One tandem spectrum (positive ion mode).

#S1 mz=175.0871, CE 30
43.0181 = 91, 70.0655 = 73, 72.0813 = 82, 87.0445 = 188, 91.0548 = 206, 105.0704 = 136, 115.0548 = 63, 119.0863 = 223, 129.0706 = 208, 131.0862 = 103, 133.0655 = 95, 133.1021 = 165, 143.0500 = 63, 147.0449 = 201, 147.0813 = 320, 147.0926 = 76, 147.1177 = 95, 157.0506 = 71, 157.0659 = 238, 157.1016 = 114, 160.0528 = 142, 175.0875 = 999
The ion is C10H11N2O+.

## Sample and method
MS platform: Thermo Orbitrap Exploris 480
Study design: Fecal samples from ME/CFS patients and healthy controls were analysed with a fast targeted LC-MS method for bacterial indole derivatives of tryptophan degradation. The study asks whether indole diversity can separate patients from controls.
Extract: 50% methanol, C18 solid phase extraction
Clinical group: healthy control
Material: feces
Run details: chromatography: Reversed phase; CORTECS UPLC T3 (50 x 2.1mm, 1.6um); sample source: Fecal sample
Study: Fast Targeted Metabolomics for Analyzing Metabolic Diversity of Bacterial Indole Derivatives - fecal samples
